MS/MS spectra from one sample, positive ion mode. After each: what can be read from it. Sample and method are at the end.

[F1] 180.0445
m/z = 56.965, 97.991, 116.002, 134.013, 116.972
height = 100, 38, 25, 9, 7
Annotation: Probably not a sample metabolite as such: calcium adduct ion, CaC6H10N3O+. Retention time: 2.9 min.

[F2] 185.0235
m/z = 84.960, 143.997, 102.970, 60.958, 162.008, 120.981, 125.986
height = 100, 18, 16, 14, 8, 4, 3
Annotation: Likely inorganic or metal-containing ion. Retention time: 3.1 min.

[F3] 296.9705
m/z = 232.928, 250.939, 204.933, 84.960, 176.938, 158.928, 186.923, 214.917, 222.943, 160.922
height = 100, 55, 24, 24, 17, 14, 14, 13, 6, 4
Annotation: Likely inorganic or metal-containing ion. Retention time: 2.7 min.

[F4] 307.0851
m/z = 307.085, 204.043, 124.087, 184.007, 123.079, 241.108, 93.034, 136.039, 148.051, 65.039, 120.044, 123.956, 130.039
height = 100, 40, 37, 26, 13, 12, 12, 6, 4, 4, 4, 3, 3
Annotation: Likely Cc1cc(C)nc(NS(=O)(=O)c2ccc(NC=O)cc2)n1 (C13H14N4O3S, [M+H]+). Retention time: 2.4 min.
Chance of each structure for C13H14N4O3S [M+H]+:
Cc1cc(C)nc(NS(=O)(=O)c2ccc(NC=O)cc2)n1 (0.72)
other (0.28)
Peak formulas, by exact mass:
307.085 C13H15N4O3S+ precursor
241.108 C13H13N4O+ (H2O2S lost)
204.043 C6H10N3O3S+ (C7H5N lost)
184.007 C7H6NO3S+ from *S(=O)(=O)c1ccc(NC=O)cc1
148.051 C7H6N3O+ (C6H9NO2S lost)
136.039 C7H6NO2+ (C6H9N3OS lost)
124.087 C6H10N3+ from *Nc1nc(C)cc(C)n1
123.079 C6H9N3+•
120.044 C7H6NO+ from *c1ccc(NC=O)cc1
93.034 C6H5O+
65.039 C5H5+

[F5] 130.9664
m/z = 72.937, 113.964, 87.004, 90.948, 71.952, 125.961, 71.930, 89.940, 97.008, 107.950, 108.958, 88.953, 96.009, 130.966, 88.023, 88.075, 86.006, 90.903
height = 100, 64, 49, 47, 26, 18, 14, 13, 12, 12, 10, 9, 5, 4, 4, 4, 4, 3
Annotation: Likely inorganic or metal-containing ion. Retention time: 2.4 min.

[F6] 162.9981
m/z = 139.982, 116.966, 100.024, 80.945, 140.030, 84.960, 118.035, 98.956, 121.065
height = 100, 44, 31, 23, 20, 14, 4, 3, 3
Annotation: Likely inorganic or metal-containing ion. Retention time: 3.1 min.

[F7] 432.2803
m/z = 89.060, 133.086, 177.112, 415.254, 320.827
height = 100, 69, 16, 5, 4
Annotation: Likely Nonaethylene glycol, OCCOCCOCCOCCOCCOCCOCCOCCOCCO (C18H38O10, [M+NH4]+). Class: Organooxygen compounds. Retention time: 2.6 min.
Chance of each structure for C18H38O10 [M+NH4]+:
Nonaethylene glycol, OCCOCCOCCOCCOCCOCCOCCOCCOCCO (0.88)
other (0.12)
Peak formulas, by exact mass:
415.254 C18H39O10+ (NH3 lost)
177.112 C8H17O4+ from *CCOCCOCCOCCO
133.086 C6H13O3+ from *CCOCCOCCO
89.060 C4H9O2+ from *CCOCCO

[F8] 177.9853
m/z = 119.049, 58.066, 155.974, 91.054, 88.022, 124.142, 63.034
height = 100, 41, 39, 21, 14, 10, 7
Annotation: No annotation. Retention time: 2.7 min.

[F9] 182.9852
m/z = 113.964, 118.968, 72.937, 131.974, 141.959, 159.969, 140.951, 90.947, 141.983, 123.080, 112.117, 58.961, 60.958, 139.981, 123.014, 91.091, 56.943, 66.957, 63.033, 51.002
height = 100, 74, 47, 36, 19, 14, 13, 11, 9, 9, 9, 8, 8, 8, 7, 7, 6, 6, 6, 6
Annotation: Likely inorganic or metal-containing ion. Retention time: 2.6 min.

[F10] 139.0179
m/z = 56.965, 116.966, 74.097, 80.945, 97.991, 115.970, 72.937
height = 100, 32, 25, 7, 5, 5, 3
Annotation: Likely inorganic or metal-containing ion. Retention time: 2.7 min.

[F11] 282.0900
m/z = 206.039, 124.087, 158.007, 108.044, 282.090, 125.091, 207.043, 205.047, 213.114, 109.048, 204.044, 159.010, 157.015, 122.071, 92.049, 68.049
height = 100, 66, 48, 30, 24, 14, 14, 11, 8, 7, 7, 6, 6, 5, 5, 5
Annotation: Unknown. Retention time: 2.4 min.

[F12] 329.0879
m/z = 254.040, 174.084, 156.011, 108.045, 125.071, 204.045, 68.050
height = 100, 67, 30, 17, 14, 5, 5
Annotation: Unassigned. Retention time: 2.8 min.

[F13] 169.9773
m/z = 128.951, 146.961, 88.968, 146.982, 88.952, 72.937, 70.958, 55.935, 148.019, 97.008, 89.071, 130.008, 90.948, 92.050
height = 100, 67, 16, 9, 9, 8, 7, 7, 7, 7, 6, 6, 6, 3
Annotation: Likely inorganic or metal-containing ion. Retention time: 2.6 min.

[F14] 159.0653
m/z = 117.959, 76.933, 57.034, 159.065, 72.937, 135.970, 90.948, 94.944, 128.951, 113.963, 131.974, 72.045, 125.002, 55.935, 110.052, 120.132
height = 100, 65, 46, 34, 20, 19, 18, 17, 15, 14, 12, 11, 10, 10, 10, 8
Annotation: Ion formula probably C7H11O4+. This scan alone may not settle the call. Some main peaks are unassigned, so the spectrum may be mixed. Retention time: 2.6 min.

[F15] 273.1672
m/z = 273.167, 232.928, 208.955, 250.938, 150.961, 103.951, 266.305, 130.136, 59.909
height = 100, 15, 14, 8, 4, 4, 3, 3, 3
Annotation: Likely inorganic or metal-containing ion. This scan alone may not settle the call. Retention time: 2.9 min.

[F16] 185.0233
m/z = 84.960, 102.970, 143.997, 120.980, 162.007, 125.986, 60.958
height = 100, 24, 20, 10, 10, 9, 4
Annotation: Probably not a sample metabolite as such: calcium adduct ion, CaC5H9N2O3+. Retention time: 2.5 min.

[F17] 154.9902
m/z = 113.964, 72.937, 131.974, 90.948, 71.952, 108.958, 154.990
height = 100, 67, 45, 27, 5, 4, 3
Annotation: Likely inorganic or metal-containing ion. Retention time: 2.7 min.

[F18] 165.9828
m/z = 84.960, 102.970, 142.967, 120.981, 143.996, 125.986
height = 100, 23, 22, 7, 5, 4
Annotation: Likely inorganic or metal-containing ion. Retention time: 2.3 min.

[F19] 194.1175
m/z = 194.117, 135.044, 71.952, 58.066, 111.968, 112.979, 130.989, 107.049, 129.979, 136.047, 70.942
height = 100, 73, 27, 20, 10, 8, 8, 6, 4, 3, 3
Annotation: Likely formula C11H16NO2 ([M]+, ion C11H16NO2+). Retention time: 2.7 min.
Chance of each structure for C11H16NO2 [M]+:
(4-carboxyphenyl)methyl-trimethylazanium, C[N+](C)(C)Cc1ccc(C(=O)O)cc1 (0.48)
(3-carboxyphenyl)methyl-trimethylazanium, C[N+](C)(C)Cc1cccc(C(=O)O)c1 (0.03)
other (0.49)
Peak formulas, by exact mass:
194.117 C11H16NO2+ precursor
135.044 C8H7O2+ (C3H9N lost)
107.049 C7H7O+ (C4H9NO lost)
58.066 C3H8N+ (C8H8O2 lost)

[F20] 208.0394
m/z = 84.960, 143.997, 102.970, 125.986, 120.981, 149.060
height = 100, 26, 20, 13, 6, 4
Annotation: Probably not a sample metabolite as such: calcium adduct ion, CaC7H10N3O2+. Retention time: 2.9 min.

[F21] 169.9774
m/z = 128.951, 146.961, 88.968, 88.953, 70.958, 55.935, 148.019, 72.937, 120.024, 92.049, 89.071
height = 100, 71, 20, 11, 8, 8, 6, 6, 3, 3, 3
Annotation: Likely inorganic or metal-containing ion. Retention time: 3.1 min.

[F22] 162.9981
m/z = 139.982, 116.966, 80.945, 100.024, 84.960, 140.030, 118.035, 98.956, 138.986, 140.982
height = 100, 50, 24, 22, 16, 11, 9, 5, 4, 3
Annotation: Likely inorganic or metal-containing ion. Retention time: 2.6 min.

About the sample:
Source given for the study: C57BL/6N
MS platform: Q Exactive
Sample metadata: latitude and longitude as deposited: 42.06 N, 87.67 W; time: post stress; extract: methanol-water (1:1); method: C18 reverse phase, positive mode, Q Exactive; material: drinking water
Title: ONR Primary - Stool
Tags: sleep, GNPS, ONR, Stool, Metabolomics
